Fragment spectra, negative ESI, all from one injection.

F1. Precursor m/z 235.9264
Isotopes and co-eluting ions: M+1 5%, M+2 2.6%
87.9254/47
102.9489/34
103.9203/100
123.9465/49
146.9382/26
Reads as inorganic or metal-containing ion. Retention time: 5.3 min. CE 57.

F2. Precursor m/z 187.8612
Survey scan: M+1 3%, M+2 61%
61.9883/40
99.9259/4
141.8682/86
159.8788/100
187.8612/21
Reads as inorganic or metal-containing ion. Retention time: 5.4 min. CE 57.

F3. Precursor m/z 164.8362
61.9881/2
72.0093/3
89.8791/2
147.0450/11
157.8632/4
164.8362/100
Reads as inorganic or metal-containing ion. This scan alone may not settle the call. Retention time: 5.4 min. CE 57.

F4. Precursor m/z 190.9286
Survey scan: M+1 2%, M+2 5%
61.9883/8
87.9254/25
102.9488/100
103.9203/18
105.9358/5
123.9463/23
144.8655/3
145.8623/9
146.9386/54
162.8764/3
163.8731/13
Reads as inorganic or metal-containing ion. Retention time: 5.4 min. CE 57.

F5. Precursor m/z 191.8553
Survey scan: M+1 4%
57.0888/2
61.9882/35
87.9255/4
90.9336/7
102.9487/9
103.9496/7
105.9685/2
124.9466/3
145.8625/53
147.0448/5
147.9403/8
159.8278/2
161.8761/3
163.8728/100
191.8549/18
Reads as inorganic or metal-containing ion. Retention time: 5.4 min. CE 57.

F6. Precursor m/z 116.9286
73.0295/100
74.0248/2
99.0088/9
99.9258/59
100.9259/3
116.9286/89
Not annotated. The spectrum may be mixed. Retention time: 5.3 min. CE 57.

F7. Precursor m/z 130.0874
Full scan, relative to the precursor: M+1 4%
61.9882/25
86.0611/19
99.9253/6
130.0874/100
Ion formula C6H12NO2-; adduct and structure open. Retention time: 5.4 min. CE 57.

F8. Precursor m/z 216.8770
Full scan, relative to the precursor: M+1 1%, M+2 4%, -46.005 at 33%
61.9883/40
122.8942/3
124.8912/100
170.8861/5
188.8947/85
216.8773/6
Reads as inorganic or metal-containing ion. Retention time: 5.4 min. CE 57.

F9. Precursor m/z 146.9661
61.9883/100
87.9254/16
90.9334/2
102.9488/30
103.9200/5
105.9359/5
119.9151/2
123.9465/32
Reads as inorganic or metal-containing ion. The spectrum may be mixed. Retention time: 5.4 min. CE 57.

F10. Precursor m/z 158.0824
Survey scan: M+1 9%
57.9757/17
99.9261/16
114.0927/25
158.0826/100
Likely formula C7H13NO3 ([M-H]-, ion C7H12NO3-). Retention time: 5.4 min. CE 57.

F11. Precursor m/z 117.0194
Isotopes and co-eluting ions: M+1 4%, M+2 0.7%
73.0295/100 (C3H5O2-)
99.0088/10 (C4H3O3-)
99.9259/76
100.9262/6
117.0195/18 (C4H5O4- (precursor))
Likely Succinic acid, O=C(O)CCC(=O)O (C4H6O4, [M-H]-). Retention time: 5.4 min. CE 57.
Possible structures for C4H6O4 [M-H]- (probability): Succinic acid, O=C(O)CCC(=O)O (0.75); something else (0.25)

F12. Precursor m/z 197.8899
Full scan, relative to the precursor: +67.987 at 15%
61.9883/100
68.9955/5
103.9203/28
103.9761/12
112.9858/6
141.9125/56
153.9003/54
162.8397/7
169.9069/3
Reads as inorganic or metal-containing ion. Retention time: 5.4 min. CE 57.

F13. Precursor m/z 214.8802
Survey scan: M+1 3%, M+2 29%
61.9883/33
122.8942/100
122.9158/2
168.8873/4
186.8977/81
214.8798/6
Reads as inorganic or metal-containing ion. Retention time: 5.4 min. CE 57.

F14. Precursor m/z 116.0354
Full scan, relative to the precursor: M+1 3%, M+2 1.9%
70.0295/6 (C3H4NO-)
72.0455/34 (C3H6NO-)
73.0296/88 (C3H5O2-)
88.0405/8 (C3H6NO2-)
89.0145/19
98.0248/53 (C4H4NO2-)
99.0088/13 (C4H3O3-)
99.9259/100
116.0351/28 (C4H6NO3- (precursor))
Ion formula C4H6NO3-; adduct and structure open. Retention time: 5.4 min. CE 57.

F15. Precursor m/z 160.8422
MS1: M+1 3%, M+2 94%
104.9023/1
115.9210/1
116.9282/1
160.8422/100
Reads as inorganic or metal-containing ion. This scan alone may not settle the call. Retention time: 5.4 min. CE 57.

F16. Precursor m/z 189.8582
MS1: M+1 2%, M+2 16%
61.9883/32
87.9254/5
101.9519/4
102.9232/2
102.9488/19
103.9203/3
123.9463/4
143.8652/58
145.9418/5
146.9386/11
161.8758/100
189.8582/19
Reads as inorganic or metal-containing ion. Retention time: 5.4 min. CE 57.

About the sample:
Organism listed for the study: Eggerthella lenta
MS platform: Thermo Q Exactive HF hybrid Orbitrap
Run details: arg group: R; material: Bacterial culture supernatant; sample: R_c_TP4i_2; time: 56; chromatography: HILIC; ACQUITY UPLC BEH Amide (150 x 2.1mm,1.7um); time point: TP4
Data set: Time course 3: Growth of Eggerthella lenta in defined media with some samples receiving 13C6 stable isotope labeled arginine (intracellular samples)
